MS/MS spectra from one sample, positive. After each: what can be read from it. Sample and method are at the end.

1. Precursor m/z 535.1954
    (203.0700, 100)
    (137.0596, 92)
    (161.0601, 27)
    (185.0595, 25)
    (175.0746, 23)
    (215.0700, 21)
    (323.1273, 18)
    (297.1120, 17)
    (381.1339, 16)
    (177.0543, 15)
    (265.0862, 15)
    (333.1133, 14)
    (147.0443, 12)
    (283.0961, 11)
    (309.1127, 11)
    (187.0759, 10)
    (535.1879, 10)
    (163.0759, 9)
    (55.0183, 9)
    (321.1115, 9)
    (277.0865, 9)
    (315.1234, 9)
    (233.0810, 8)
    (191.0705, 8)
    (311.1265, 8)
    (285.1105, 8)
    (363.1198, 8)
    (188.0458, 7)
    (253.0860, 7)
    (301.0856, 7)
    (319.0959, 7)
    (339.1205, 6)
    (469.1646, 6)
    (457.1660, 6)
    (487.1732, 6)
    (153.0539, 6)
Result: Best ion formula, uncertain: C30H31O9+. Confidence 0.81. RT 199 s.
Chance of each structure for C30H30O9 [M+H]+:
- COc1cc(C2Oc3c(OC)cc(C4Oc5c(OC)cc(C=CC=O)cc5C4CO)cc3C2CO)ccc1O 20%
- something else 80%
Assigned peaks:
- 469.1646: C29H25O6+ (CH6O3 lost)
- 381.1339: C22H21O6+
- 323.1273: C20H19O4+
- 321.1115: C20H17O4+
- 319.0959: C20H15O4+
- 315.1234: C18H19O5+
- 309.1127: C19H17O4+
- 301.0856: C20H13O3+
- 297.1120: C18H17O4+
- 283.0961: C17H15O4+
- 277.0865: C18H13O3+
- 265.0862: C17H13O3+
- 253.0860: C16H13O3+
- 233.0810: C13H13O4+
- 215.0700: C13H11O3+
- 203.0700: C12H11O3+
- 191.0705: C11H11O3+
- 187.0759: C12H11O2+
- 185.0595: C12H9O2+
- 177.0543: C10H9O3+
- 175.0746: C11H11O2+
- 163.0759: C10H11O2+
- 161.0601: C10H9O2+
- 153.0539: C8H9O3+
- 147.0443: C9H7O2+
- 137.0596: C8H9O2+
- 55.0183: C3H3O+

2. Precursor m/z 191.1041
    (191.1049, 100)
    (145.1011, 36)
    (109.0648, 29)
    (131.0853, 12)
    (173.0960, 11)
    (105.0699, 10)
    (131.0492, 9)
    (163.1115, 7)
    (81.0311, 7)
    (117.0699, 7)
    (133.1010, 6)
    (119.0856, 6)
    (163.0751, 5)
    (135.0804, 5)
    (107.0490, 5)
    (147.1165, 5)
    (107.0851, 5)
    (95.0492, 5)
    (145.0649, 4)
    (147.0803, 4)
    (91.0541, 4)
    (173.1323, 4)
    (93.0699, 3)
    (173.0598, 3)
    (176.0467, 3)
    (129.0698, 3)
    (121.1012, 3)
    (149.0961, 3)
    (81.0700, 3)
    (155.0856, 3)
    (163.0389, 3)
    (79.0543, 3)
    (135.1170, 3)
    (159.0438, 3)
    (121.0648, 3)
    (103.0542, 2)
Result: Ion C10H16NaO2+, likely [M+Na]+ of C10H16O2; structure open. This ion alone may not settle the call. Confidence 0.75. RT 200 s.
Assigned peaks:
- 191.1049: C10H16NaO2+ (precursor)
- 149.0961: C10H13O+ (H3NaO lost)
- 135.0804: C9H11O+ (CH5NaO lost)
- 133.1010: C10H13+ (H3NaO2 lost)
- 131.0853: C10H11+ (H5NaO2 lost)
- 121.0648: C8H9O+ (C2H7NaO lost)
- 119.0856: C9H11+ (CH5NaO2 lost)
- 117.0699: C9H9+ (CH7NaO2 lost)
- 109.0648: C7H9O+ (C3H7NaO lost)
- 107.0851: C8H11+ (C2H5NaO2 lost)
- 107.0490: C7H7O+ (C3H9NaO lost)
- 105.0699: C8H9+ (C2H7NaO2 lost)
- 103.0542: C8H7+ (C2H9NaO2 lost)
- 95.0492: C6H7O+ (C4H9NaO lost)
- 93.0699: C7H9+ (C3H7NaO2 lost)
- 91.0541: C7H7+
- 81.0700: C6H9+
- 81.0311: C3H6NaO+
- 79.0543: C6H7+

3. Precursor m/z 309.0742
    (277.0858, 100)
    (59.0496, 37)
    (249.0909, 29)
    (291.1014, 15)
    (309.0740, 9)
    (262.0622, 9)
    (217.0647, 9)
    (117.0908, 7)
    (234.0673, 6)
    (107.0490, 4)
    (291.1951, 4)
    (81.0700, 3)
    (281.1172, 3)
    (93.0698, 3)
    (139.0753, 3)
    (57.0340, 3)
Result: Small ions: 117.0908 C6H13O2+, 59.0496 C3H7O+. RT 206 s.

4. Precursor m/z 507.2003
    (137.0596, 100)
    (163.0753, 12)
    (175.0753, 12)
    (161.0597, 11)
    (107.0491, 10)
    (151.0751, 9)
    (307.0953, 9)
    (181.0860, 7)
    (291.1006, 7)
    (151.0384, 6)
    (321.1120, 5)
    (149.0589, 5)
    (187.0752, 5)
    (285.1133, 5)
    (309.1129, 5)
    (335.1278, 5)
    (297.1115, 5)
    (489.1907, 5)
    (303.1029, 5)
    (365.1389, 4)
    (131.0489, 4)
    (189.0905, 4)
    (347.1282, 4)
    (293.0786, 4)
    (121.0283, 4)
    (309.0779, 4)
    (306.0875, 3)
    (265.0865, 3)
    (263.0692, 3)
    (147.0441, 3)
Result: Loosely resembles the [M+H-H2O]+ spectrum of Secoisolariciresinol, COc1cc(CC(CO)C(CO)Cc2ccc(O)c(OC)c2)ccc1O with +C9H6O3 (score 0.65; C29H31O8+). Small ions: 151.0384 C8H7O3+, 137.0596 C8H9O2+, 107.0491 C7H7O+. RT 208 s.

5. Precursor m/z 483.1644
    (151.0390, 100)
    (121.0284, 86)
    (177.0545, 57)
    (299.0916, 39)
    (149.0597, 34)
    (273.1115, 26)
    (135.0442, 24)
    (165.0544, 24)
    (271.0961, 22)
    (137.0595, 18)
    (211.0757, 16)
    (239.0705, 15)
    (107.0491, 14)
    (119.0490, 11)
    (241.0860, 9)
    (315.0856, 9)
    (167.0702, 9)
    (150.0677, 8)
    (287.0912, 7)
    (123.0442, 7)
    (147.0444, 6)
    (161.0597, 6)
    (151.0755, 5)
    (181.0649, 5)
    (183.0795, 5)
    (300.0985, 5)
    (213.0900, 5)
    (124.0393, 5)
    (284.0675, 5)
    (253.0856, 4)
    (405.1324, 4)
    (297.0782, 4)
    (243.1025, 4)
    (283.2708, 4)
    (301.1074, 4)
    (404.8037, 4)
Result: Ranked ion formulas (unconfirmed): C26H27O9+, score 0.84. Under C26H27O9+: fragments: 405.1324 C24H21O6+, 315.0856 C17H15O6+, 299.0916 C17H15O5+, 287.0912 C16H15O5+, 273.1115 C16H17O4+, 271.0961 C16H15O4+, 253.0856 C16H13O3+, 241.0860 C15H13O3+, 239.0705 C15H11O3+, 213.0900 C14H13O2+, 211.0757 C14H11O2+, 183.0795 C13H11O+, 181.0649 C13H9O+, 177.0545 C10H9O3+, 167.0702 C9H11O3+, 165.0544 C9H9O3+, 161.0597 C10H9O2+, 151.0755 C9H11O2+, 151.0390 C8H7O3+, 149.0597 C9H9O2+, 147.0444 C9H7O2+, 137.0595 C8H9O2+, 135.0442 C8H7O2+, 123.0442 C7H7O2+, 121.0284 C7H5O2+, 119.0490 C8H7O+, 107.0491 C7H7O+. RT 209 s.

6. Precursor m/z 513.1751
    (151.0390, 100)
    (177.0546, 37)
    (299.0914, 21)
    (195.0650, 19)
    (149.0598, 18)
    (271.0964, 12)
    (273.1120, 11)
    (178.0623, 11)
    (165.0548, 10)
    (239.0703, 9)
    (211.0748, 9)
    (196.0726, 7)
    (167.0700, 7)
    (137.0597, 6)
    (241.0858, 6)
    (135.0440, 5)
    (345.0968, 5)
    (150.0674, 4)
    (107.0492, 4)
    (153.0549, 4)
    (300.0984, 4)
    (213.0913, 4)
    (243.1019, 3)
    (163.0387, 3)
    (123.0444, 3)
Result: Best ion formula, uncertain: C27H29O10+. Confidence 0.78. RT 210 s.
Assigned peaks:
- 345.0968: C18H17O7+
- 299.0914: C17H15O5+
- 273.1120: C16H17O4+
- 271.0964: C16H15O4+
- 241.0858: C15H13O3+
- 239.0703: C15H11O3+
- 211.0748: C14H11O2+
- 195.0650: C10H11O4+
- 178.0623: C10H10O3+•
- 177.0546: C10H9O3+
- 167.0700: C9H11O3+
- 165.0548: C9H9O3+
- 153.0549: C8H9O3+
- 151.0390: C8H7O3+
- 149.0598: C9H9O2+
- 137.0597: C8H9O2+
- 135.0440: C8H7O2+
- 107.0492: C7H7O+

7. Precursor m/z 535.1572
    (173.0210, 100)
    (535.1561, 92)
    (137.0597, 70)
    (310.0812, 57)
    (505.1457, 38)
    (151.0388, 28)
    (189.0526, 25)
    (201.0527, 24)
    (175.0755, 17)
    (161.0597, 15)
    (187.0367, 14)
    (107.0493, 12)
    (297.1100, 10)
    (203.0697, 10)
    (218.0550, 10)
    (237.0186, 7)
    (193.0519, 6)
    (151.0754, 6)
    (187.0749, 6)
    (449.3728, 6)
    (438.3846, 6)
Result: Best ion formula, uncertain: C27H28NaO10+. This ion alone may not settle the call. Confidence 0.76. RT 212 s.
Assigned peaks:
- 535.1561: C27H28NaO10+ (precursor)
- 505.1457: C26H26NaO9+ (CH2O lost)
- 310.0812: C16H15NaO5+•
- 297.1100: C16H18NaO4+
- 203.0697: C12H11O3+
- 201.0527: C10H10NaO3+
- 189.0526: C9H10NaO3+
- 187.0749: C12H11O2+
- 187.0367: C9H8NaO3+
- 175.0755: C11H11O2+
- 173.0210: C8H6NaO3+
- 161.0597: C10H9O2+
- 151.0754: C9H11O2+
- 151.0388: C8H7O3+
- 137.0597: C8H9O2+
- 107.0493: C7H7O+

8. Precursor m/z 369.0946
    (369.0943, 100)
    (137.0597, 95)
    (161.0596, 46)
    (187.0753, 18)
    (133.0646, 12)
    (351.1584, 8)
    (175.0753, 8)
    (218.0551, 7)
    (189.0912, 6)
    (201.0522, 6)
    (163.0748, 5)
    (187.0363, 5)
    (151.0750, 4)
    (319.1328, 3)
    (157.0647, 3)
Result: Ion C18H18NaO7+, likely [M+Na]+ of C18H18O7; structure open. This ion alone may not settle the call. Confidence 0.79. RT 212 s.
Assigned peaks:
- 369.0943: C18H18NaO7+ (precursor)
- 201.0522: C10H10NaO3+
- 189.0912: C12H13O2+
- 187.0753: C12H11O2+
- 187.0363: C9H8NaO3+
- 175.0753: C11H11O2+
- 163.0748: C10H11O2+
- 161.0596: C10H9O2+
- 151.0750: C9H11O2+
- 137.0597: C8H9O2+
- 133.0646: C9H9O+

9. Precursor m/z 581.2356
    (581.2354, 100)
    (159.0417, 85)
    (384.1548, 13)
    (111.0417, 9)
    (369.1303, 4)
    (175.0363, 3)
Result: [M+Na]+ of C30H38O10; best candidate, uncertain: COc1cc(CC(CO)C(CO)Cc2ccc(OC(CO)C(O)c3ccc(O)c(OC)c3)c(OC)c2)ccc1O. Likely class: Dibenzylbutane lignans. Confidence 0.51. RT 213 s.
Chance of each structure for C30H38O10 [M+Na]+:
- COc1cc(CC(CO)C(CO)Cc2ccc(OC(CO)C(O)c3ccc(O)c(OC)c3)c(OC)c2)ccc1O 51%
- something else 49%
Assigned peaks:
- 581.2354: C30H38NaO10+ (precursor)
- 384.1548: C20H25NaO6+•
- 369.1303: C19H22NaO6+
- 159.0417: C8H8NaO2+
- 111.0417: C4H8NaO2+

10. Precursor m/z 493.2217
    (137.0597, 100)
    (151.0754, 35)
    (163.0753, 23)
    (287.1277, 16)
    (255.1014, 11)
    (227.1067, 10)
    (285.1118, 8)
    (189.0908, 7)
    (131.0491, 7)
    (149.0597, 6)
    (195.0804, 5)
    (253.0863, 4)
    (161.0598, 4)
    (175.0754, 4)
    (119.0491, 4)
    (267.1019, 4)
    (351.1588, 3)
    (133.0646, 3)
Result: Best ion formula, uncertain: C29H33O7+. Confidence 0.81. RT 214 s.
Assigned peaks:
- 287.1277: C17H19O4+
- 285.1118: C17H17O4+
- 255.1014: C16H15O3+
- 253.0863: C16H13O3+
- 227.1067: C15H15O2+
- 195.0804: C14H11O+
- 189.0908: C12H13O2+
- 175.0754: C11H11O2+
- 163.0753: C10H11O2+
- 161.0598: C10H9O2+
- 151.0754: C9H11O2+
- 149.0597: C9H9O2+
- 137.0597: C8H9O2+
- 131.0491: C9H7O+

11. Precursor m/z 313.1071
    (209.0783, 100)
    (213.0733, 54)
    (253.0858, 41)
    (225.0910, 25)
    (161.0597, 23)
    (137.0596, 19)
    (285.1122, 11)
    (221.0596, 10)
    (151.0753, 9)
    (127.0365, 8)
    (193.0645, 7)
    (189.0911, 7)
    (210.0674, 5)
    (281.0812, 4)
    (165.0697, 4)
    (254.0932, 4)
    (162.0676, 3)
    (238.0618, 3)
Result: The ion is C18H17O5+. This scan alone may not settle the call. RT 222 s.

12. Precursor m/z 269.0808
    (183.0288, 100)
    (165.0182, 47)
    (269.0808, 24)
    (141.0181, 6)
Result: Best ion formula, uncertain: C16H13O4+. Some main peaks are unassigned, so the spectrum may be mixed. RT 226 s.

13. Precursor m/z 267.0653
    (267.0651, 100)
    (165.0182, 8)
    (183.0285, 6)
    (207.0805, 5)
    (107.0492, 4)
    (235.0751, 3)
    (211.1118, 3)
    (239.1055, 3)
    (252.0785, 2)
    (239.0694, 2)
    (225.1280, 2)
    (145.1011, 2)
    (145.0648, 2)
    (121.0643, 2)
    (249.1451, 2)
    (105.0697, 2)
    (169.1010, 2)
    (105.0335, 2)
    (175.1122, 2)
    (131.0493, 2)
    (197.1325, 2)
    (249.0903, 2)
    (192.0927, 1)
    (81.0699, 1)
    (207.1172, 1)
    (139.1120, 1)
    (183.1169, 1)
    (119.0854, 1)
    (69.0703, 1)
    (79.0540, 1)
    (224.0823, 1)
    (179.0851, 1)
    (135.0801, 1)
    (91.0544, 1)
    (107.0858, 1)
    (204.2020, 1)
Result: Best ion formula, uncertain: C16H11O4+. RT 228 s.

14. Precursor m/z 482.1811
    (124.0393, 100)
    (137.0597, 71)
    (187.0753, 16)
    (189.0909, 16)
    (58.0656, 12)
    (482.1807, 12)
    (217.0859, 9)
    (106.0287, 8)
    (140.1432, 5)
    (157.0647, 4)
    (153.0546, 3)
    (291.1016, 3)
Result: Ranked ion formulas (unconfirmed): C26H28NO8+, score 0.88. Under C26H28NO8+: fragments: 217.0859 C13H13O3+, 189.0909 C12H13O2+, 187.0753 C12H11O2+, 140.1432 C9H18N+, 137.0597 C8H9O2+, 124.0393 C6H6NO2+, 106.0287 C6H4NO+, 58.0656 C3H8N+. RT 230 s.

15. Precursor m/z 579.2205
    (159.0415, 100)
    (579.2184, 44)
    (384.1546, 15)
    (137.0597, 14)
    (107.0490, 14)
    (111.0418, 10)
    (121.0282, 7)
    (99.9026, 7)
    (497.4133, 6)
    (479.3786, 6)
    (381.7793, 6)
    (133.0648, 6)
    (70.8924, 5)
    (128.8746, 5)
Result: Ranked ion formulas (unconfirmed): C30H36NaO10+, score 0.56. The first would be C30H36O10 as [M+Na]+. Under C30H36NaO10+: fragments: 159.0415 C8H8NaO2+, 137.0597 C8H9O2+, 133.0648 C9H9O+, 121.0282 C7H5O2+, 111.0418 C4H8NaO2+, 107.0490 C7H7O+. RT 230 s.

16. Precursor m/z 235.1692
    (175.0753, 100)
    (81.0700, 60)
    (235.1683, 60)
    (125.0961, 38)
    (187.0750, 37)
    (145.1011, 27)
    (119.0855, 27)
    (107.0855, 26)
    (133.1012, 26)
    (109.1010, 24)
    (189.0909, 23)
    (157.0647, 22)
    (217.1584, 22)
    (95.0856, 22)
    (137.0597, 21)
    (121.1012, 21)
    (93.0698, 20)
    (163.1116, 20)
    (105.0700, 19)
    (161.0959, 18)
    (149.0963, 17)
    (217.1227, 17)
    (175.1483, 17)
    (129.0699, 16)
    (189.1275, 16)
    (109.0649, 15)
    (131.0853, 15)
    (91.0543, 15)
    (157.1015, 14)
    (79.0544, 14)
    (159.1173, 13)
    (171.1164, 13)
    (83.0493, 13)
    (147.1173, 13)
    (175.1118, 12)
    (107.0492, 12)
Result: The ion is C15H23O2+. Confidence 1.00. RT 235 s.
Assigned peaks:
- 235.1683: C15H23O2+ (precursor)
- 217.1584: C15H21O+ (H2O lost)
- 189.1275: C13H17O+ (C2H6O lost)
- 175.1483: C13H19+ (C2H4O2 lost)
- 175.1118: C12H15O+ (C3H8O lost)
- 171.1164: C13H15+ (C2H8O2 lost)
- 163.1116: C11H15O+ (C4H8O lost)
- 161.0959: C11H13O+ (C4H10O lost)
- 159.1173: C12H15+ (C3H8O2 lost)
- 157.1015: C12H13+ (C3H10O2 lost)
- 149.0963: C10H13O+ (C5H10O lost)
- 147.1173: C11H15+ (C4H8O2 lost)
- 145.1011: C11H13+ (C4H10O2 lost)
- 137.0597: C8H9O2+ (C7H14 lost)
- 133.1012: C10H13+
- 131.0853: C10H11+
- 129.0699: C10H9+
- 125.0961: C8H13O+
- 119.0855: C9H11+
- 109.1010: C8H13+
- 109.0649: C7H9O+
- 107.0855: C8H11+
- 107.0492: C7H7O+
- 105.0700: C8H9+
- 95.0856: C7H11+
- 93.0698: C7H9+
- 91.0543: C7H7+
- 83.0493: C5H7O+
- 81.0700: C6H9+
- 79.0544: C6H7+

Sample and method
Source given for the study: environmental samples
Acquired on: Q Exactive
Preparation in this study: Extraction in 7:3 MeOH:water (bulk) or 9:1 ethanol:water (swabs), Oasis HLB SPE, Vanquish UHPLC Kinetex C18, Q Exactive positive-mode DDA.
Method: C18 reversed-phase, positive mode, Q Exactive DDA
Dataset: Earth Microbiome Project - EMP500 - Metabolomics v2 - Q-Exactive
